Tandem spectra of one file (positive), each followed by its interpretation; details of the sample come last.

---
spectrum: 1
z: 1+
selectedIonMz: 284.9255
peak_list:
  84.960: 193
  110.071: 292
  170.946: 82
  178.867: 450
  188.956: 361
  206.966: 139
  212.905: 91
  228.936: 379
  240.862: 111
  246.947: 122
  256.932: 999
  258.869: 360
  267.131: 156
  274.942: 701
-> Likely inorganic or metal-containing ion. Estimated probability 0.65. Eluted at 30 s. Energy setting: 32.

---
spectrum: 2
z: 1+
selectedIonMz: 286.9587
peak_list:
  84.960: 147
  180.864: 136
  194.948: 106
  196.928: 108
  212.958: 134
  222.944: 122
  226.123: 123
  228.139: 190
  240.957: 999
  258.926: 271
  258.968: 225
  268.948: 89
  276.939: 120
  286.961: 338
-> Likely inorganic or metal-containing ion. Estimated probability 0.80. The spectrum may be mixed. Eluted at 30 s. Energy setting: 32.

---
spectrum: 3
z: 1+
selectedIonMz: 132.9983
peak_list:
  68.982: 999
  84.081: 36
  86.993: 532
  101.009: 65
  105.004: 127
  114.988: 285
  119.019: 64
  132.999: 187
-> Likely magnesium adduct ion: MgC2H5O5+. Estimated probability 0.84. Eluted at 30 s. Energy setting: 32.

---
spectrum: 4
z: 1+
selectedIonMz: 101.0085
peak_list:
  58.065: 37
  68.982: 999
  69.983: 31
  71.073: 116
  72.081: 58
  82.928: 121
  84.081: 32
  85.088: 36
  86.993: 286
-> Likely magnesium adduct ion: MgC2H5O3+. Estimated probability 0.76. Eluted at 30 s. Energy setting: 32.

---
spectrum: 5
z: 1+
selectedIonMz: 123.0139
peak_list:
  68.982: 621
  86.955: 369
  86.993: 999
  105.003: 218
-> Likely magnesium adduct ion: MgCH7O5+. Estimated probability 0.62. Eluted at 30 s. Energy setting: 32.

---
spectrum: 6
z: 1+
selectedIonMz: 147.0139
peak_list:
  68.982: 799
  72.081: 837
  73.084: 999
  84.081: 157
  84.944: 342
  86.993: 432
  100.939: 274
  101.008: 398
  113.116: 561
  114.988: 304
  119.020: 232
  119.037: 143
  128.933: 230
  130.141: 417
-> Precursor loses CH4O to 114.988, CH2O2 to 101.008, C2H4O2 to 86.993. No formula scored well. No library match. The spectrum may be mixed. Eluted at 31 s. Energy setting: 32.

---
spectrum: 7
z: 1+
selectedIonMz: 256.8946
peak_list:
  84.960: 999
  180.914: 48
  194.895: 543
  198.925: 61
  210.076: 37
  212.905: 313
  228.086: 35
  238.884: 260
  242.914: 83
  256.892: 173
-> Likely inorganic or metal-containing ion. Estimated probability 0.80. Eluted at 31 s. Energy setting: 32.

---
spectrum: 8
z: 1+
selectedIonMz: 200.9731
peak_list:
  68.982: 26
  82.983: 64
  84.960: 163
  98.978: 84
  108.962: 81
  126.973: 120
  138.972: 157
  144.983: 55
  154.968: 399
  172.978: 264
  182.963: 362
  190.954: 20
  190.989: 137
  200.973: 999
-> Likely inorganic or metal-containing ion. Estimated probability 0.80. Eluted at 31 s. Energy setting: 32.

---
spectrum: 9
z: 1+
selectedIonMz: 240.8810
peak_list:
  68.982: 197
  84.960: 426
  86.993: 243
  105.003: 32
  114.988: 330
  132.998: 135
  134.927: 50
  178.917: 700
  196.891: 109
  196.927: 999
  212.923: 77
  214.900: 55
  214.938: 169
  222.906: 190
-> Likely inorganic or metal-containing ion. Estimated probability 0.80. The spectrum may be mixed. Eluted at 31 s. Energy setting: 32.

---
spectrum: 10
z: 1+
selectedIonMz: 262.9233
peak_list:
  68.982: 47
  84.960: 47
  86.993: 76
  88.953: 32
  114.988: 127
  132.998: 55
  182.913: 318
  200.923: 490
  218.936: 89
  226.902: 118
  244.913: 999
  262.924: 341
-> Precursor loses H2O to 244.913, 2 H2O to 226.902. No formula scored well. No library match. Eluted at 31 s. Energy setting: 32.

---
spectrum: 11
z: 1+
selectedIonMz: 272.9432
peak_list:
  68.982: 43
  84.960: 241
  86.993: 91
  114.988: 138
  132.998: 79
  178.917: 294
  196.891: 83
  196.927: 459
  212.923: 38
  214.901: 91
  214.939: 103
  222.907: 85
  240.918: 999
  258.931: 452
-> Likely inorganic or metal-containing ion. Estimated probability 0.80. Eluted at 31 s. Energy setting: 32.

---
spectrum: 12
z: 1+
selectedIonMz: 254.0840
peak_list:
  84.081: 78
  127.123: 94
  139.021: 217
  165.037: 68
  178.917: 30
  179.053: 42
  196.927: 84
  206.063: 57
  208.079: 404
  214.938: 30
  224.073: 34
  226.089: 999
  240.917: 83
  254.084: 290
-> Precursor loses CO to 226.089, CH2O2 to 208.079. Ranked ion formulas (unconfirmed): C12H16NO3S+ (70% of fragment height). If right, neutral C12H15NO3S, [M+H]+. If C12H16NO3S+: peaks explained: 226.089 C11H16NO2S+, 208.079 C11H14NOS+, 206.063 C11H12NOS+, 179.053 C10H11OS+, 165.037 C9H9OS+, 139.021 C7H7OS+, 84.081 C5H10N+. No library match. Eluted at 31 s. Energy setting: 32.

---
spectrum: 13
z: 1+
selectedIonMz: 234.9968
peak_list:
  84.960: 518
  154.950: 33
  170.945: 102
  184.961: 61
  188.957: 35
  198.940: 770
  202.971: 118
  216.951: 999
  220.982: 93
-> Likely inorganic or metal-containing ion. Estimated probability 0.80. The spectrum may be mixed. Eluted at 31 s. Energy setting: 32.

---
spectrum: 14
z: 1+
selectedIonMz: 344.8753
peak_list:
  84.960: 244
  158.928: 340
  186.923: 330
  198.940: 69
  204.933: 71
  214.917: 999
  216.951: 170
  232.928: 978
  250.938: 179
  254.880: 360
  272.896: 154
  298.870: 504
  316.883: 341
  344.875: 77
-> Likely inorganic or metal-containing ion. Estimated probability 0.80. Eluted at 31 s. Energy setting: 32.

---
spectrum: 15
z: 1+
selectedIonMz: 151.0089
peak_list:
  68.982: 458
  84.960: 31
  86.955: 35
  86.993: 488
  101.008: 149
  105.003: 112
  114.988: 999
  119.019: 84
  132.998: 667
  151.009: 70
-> Likely magnesium adduct ion: MgC2H7O6+. Estimated probability 0.72. Eluted at 31 s. Energy setting: 32.

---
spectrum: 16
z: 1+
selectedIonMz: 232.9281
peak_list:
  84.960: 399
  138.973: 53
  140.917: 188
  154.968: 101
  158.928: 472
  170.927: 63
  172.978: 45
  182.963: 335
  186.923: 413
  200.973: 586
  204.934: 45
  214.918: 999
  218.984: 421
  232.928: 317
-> Best ion formula, uncertain: C4H3NaO6PS+. Eluted at 31 s. Energy setting: 32.

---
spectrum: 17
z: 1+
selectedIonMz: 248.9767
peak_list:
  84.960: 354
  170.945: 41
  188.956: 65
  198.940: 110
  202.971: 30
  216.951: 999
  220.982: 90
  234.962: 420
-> Likely inorganic or metal-containing ion. Estimated probability 0.80. Eluted at 32 s. Energy setting: 32.

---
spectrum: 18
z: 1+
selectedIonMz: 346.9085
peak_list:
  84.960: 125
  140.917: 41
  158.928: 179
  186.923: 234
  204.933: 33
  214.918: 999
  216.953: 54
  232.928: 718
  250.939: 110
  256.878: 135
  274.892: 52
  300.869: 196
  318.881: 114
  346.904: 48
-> Likely inorganic or metal-containing ion. Estimated probability 0.80. Eluted at 32 s. Energy setting: 32.

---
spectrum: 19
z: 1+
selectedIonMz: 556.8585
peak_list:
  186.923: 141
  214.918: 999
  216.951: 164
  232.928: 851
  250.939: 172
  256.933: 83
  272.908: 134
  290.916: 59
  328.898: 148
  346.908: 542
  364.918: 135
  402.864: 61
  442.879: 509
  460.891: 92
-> Likely inorganic or metal-containing ion. Estimated probability 0.80. Eluted at 32 s. Energy setting: 32.

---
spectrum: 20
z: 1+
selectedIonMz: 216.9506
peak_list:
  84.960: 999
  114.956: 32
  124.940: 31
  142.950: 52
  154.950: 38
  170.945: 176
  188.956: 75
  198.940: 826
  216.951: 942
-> Likely inorganic or metal-containing ion. Estimated probability 0.80. Eluted at 33 s. Energy setting: 32.

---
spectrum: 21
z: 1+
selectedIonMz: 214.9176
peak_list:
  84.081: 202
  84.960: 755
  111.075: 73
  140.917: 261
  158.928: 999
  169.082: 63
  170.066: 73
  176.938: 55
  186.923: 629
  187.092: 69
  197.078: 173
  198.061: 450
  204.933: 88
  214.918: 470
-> Likely inorganic or metal-containing ion. Estimated probability 0.80. Eluted at 33 s. Energy setting: 32.

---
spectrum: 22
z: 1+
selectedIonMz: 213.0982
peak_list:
  84.960: 38
  110.071: 999  # C5H8N3+ (C3H5NO3 lost)
  138.066: 44  # C6H8N3O+ (C2H5NO2 lost)
  195.088: 75  # C8H11N4O2+ (H2O lost)
  213.098: 271  # C8H13N4O3+ precursor
-> [M+H]+ of C8H12N4O3; a weak lead is Histidylglycine, NC(Cc1c[nH]cn1)C(=O)NCC(=O)O or something close to it. Class: Carboxylic acids and derivatives. Estimated probability 0.68. Eluted at 33 s. Energy setting: 32.
Structure candidates for C8H12N4O3 [M+H]+, most likely first: Histidylglycine, NC(Cc1c[nH]cn1)C(=O)NCC(=O)O, p=0.68; other, p=0.32

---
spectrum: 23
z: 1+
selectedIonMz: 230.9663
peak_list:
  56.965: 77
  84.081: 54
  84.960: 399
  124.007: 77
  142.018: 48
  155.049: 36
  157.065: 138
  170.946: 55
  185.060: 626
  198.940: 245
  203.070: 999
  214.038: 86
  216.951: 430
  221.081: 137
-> Likely inorganic or metal-containing ion. A better scan would help confirm this. Estimated probability 0.78. Eluted at 33 s. Energy setting: 32.

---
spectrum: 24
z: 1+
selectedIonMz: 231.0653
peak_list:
  56.965: 56
  84.081: 45
  84.960: 335
  124.007: 68
  142.018: 44
  157.066: 99  # C11H9O+ (C2H2O3 lost)
  170.945: 40
  185.060: 494  # C12H9O2+ (CH2O2 lost)
  198.940: 165
  203.070: 999  # C12H11O3+ (CO lost)
  214.038: 83
  216.951: 432
  221.081: 159
  231.067: 105  # C13H11O4+ precursor
-> Best ion formula, uncertain: C13H11O4+. This spectrum alone may not be enough to confirm it. Estimated probability 0.84. The spectrum may be mixed. Eluted at 33 s. Energy setting: 32.

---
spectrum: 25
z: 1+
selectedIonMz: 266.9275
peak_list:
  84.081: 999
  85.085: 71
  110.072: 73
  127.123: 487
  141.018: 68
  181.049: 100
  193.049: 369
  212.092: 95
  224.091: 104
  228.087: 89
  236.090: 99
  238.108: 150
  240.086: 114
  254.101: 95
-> No formula scored well. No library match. The spectrum may be mixed. Eluted at 33 s. Energy setting: 32.

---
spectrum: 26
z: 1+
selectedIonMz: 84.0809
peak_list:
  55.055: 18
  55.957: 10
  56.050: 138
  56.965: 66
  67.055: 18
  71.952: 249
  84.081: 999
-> Best ion formula, uncertain: C5H10N+. Eluted at 34 s. Energy setting: 32.

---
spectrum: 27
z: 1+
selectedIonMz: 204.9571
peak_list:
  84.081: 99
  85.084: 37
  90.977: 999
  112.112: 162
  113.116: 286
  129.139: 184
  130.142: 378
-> No formula scored well. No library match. Eluted at 34 s. Energy setting: 32.

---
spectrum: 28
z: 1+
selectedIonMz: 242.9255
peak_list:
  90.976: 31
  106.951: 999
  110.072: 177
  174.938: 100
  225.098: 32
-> Likely salt cluster ion: C3H3O6Na3K+. Estimated probability 0.97. Eluted at 35 s. Energy setting: 32.

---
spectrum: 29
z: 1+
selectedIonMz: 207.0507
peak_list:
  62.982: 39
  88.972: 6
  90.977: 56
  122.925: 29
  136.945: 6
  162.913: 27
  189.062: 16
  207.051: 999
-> Ion formula C6H13KN2NaO2+; adduct and structure open. This ion alone may not settle the call. Eluted at 35 s. Energy setting: 32.

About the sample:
Organism or sample type: Homo sapiens
Mass spectrometer: Thermo Q Exactive HF-X Orbitrap
Preparation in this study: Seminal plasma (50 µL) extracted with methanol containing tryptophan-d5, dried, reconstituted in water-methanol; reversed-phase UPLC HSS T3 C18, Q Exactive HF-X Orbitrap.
This injection: birth outcome: Live birth; clinical group: normal semen quality; material: seminal plasma; seminal quality: NSQ; chromatography: Reversed phase; Acquity UPLC HSS T3 C18 (100 x 2.1mm, 1.8um)
Data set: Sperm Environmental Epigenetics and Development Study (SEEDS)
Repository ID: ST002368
